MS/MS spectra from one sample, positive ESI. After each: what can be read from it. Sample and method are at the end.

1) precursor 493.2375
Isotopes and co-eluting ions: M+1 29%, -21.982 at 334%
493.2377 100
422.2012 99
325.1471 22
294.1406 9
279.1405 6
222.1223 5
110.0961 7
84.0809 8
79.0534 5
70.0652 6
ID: Best ion formula, uncertain: C20H34N6NaO7+. RT = 7.4 min Collision energy 50.
Peak formulas, by exact mass: 70.0652: C4H8N+; 79.0534: C6H7+; 84.0809: C5H10N+; 110.0961: C7H12N+; 279.1405: C8H19N6O5+; 294.1406: C9H20N5O6+; 422.2012: C17H29N5NaO6+ loss of C3H5NO; 493.2377: precursor

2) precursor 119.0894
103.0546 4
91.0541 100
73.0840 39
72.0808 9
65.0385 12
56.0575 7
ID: Losses from the precursor: CH2O2 to 73.0840. Formula: undetermined. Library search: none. RT = 7.4 min Collision energy 50.

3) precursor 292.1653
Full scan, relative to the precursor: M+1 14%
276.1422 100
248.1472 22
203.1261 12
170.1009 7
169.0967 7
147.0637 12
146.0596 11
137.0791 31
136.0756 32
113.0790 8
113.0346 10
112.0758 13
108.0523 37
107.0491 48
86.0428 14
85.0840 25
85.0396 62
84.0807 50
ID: Best ion formula, uncertain: C15H22N3O3+. RT = 7.4 min Collision energy 50.
Peak formulas, by exact mass: 84.0807: C5H10N+; 85.0396: C3H5N2O+; 107.0491: C7H7O+; 112.0758: C6H10NO+; 113.0346: C4H5N2O2+; 136.0756: C8H10NO+; 146.0596: C9H8NO+; 169.0967: C8H13N2O2+
Chance of each structure for C15H21N3O3 [M+H]+: 0.10 NCCCCC1NC(=O)C(Cc2ccc(O)cc2)NC1=O (in silico); 0.90 not listed

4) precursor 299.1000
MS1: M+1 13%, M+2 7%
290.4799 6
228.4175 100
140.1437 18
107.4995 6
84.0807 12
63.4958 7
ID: The ion is C11H20KN2O5+. This ion alone may not settle the call. Much of the strong signal is not assigned to this ion. RT = 7.4 min Collision energy 50.

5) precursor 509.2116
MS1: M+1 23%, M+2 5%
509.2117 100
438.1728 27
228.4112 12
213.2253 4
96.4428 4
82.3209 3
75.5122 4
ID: Best ion formula, uncertain: C23H30N6NaO6+. This scan alone may not settle the call. RT = 7.5 min Collision energy 50.

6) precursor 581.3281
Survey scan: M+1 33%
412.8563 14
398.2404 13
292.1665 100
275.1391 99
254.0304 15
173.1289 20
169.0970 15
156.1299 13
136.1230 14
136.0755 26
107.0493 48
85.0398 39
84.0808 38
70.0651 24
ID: Small ions: 169.0970 C8H13N2O2+, 136.0755 C8H10NO+, 107.0493 C7H7O+, 85.0398 C3H5N2O+, 84.0808 C5H10N+, 70.0651 C4H8N+. Formula candidates: C27H45N6O8+ (80% of fragment height); C26H49N2O12+ (75% of fragment height). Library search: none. RT = 7.5 min Collision energy 50.

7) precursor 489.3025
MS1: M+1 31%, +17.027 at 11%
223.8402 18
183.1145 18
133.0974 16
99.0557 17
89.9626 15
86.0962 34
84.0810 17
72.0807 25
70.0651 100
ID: Small ions: 133.0974 C5H13N2O2+, 86.0962 C5H12N+, 84.0810 C5H10N+, 72.0807 C4H10N+, 70.0651 C4H8N+. Formula: undetermined. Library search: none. RT = 7.5 min Collision energy 50.

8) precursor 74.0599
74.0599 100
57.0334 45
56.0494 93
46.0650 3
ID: Likely formula C3H7NO ([M+H]+, ion C3H8NO+). RT = 7.5 min Collision energy 50.
Peak formulas, by exact mass: 56.0494: C3H6N+ loss of H2O; 57.0334: C3H5O+ loss of NH3; 74.0599: precursor
Chance of each structure for C3H7NO [M+H]+: 0.39 Aminoacetone, CC(=O)CN; 0.09 Propanamide, CCC(N)=O; 0.03 2-aminoprop-2-en-1-ol, C=C(N)CO; 0.49 not listed

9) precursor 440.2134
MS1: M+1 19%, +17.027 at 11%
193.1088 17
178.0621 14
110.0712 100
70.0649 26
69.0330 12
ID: Small ions: 110.0712 C5H8N3+, 70.0649 C4H8N+, 69.0330 C4H5O+. Formula: undetermined. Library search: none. RT = 7.5 min Collision energy 50.

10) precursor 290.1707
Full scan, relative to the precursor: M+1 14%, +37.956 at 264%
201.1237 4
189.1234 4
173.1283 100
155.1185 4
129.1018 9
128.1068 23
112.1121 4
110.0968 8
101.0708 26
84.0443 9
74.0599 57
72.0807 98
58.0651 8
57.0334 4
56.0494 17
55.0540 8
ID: Tentatively Thr-Val-Ala, CC(NC(=O)C(NC(=O)C(N)C(C)O)C(C)C)C(=O)O or a related isomer (C12H23N3O5, [M+H]+). RT = 7.5 min Collision energy 50.
Peak formulas, by exact mass: 55.0540: C4H7+; 56.0494: C3H6N+; 58.0651: C3H8N+; 72.0807: C4H10N+; 74.0599: C3H8NO+; 84.0443: C4H6NO+; 101.0708: C4H9N2O+; 110.0968: C7H12N+; 112.1121: C7H14N+; 128.1068: C7H14NO+; 129.1018: C6H13N2O+; 173.1283: C8H17N2O2+
Chance of each structure for C12H23N3O5 [M+H]+: 0.61 Thr-Val-Ala, CC(NC(=O)C(NC(=O)C(N)C(C)O)C(C)C)C(=O)O; 0.39 not listed

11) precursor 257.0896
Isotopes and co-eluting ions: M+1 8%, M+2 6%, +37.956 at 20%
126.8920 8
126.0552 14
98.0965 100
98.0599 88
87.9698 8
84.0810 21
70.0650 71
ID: Likely formula C9H18N2O4 ([M+K]+, ion C9H18KN2O4+). This ion alone may not settle the call. RT = 7.5 min Collision energy 50.
Peak formulas, by exact mass: 70.0650: C4H8N+; 84.0810: C5H10N+; 98.0599: C5H8NO+; 98.0965: C6H12N+; 126.0552: C6H8NO2+

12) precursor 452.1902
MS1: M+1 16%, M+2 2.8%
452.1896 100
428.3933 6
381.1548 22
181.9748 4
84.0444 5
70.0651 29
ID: Tentatively CC(N)C(=O)NC(C(=O)NCC(=O)N1CCCC1C(=O)NC(C)C(=O)O)C(C)C or a related isomer (C18H31N5O6, [M+K]+). This ion alone may not settle the call. RT = 7.5 min Collision energy 50.
Peak formulas, by exact mass: 70.0651: C4H8N+; 84.0444: C4H6NO+; 452.1896: precursor

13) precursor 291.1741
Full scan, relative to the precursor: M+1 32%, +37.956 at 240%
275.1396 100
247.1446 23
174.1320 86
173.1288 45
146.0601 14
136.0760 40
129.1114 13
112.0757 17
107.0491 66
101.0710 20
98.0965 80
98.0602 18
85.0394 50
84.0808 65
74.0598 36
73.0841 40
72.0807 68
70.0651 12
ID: The ion is C12H24N3O5+. What was isolated is the M+1 isotope of that ion. RT = 7.5 min Collision energy 50.

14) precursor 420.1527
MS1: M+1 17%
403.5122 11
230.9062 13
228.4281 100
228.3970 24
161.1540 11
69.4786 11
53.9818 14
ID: The ion is C18H27KN3O6+. This ion alone may not settle the call. Much of the strong signal is not assigned to this ion. RT = 7.5 min Collision energy 50.

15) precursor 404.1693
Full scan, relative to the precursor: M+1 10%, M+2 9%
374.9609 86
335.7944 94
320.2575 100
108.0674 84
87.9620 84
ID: The ion is C17H27KN5O4+. This ion alone may not settle the call. Much of the strong signal is not assigned to this ion. RT = 7.5 min Collision energy 50.

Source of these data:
Source: Escherichia coli
Instrument: Thermo Orbitrap Exploris 240
Material: culture supernatant
Treatment: untreated growth control
Strain: clinical isolate
Time: 2 h
This injection: sample source: E coli bacteria medium supernatant
Data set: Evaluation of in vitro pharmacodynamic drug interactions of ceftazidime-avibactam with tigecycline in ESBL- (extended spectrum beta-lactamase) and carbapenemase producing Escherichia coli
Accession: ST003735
